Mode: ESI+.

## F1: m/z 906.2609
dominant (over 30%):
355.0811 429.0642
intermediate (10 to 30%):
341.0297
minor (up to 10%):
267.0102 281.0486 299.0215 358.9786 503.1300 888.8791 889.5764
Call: Likely siloxane background ion. A better scan would help confirm this. (p = 0.93). Elutes at 24.2 min.

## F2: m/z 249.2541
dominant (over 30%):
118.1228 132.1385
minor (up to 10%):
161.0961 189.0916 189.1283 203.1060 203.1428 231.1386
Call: Fragments with one fitting formula: 132.1385 C7H18NO+, 118.1228 C6H16NO+. No formula scored well. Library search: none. Elutes at 24.2 min.

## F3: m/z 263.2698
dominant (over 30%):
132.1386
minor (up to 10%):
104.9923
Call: Tentative composition C14H35N2O2+. (p = 0.74). Elutes at 24.4 min.
Peaks:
  132.1386 C7H18NO+

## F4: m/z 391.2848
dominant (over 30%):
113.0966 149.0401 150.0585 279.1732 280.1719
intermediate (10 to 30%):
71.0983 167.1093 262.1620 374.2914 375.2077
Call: Tentative composition C24H39O4+. A better scan would help confirm this. Some main peaks are unassigned, so the spectrum may be mixed. Elutes at 24.5 min.

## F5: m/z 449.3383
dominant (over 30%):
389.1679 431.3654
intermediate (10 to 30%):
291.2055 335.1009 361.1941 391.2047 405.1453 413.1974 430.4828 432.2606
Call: Tentative composition C26H45N2O4+. A better scan would help confirm this. Elutes at 24.6 min.

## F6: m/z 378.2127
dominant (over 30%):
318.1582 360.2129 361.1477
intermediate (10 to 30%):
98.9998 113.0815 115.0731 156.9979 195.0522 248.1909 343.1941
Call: Tentative composition C17H32NO8+. A better scan would help confirm this. Some main peaks are unassigned, so the spectrum may be mixed. Elutes at 24.6 min.

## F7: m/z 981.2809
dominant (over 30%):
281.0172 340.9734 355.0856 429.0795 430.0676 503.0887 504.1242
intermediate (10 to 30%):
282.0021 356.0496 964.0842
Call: Likely formula C45H51NO22 ([M+Na]+, ion C45H51NNaO22+). The selected precursor is its M+1 isotope peak. (p = 0.90). Elutes at 24.7 min.

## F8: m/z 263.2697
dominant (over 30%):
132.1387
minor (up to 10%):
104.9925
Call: Tentative composition C14H35N2O2+. (p = 0.74). Elutes at 24.9 min.
Peaks:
  132.1387 C7H18NO+

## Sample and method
Acquired on: LTQ Velos ETD
Method: LC-MS/MS lipidomics positive mode
Run type: blank
Study: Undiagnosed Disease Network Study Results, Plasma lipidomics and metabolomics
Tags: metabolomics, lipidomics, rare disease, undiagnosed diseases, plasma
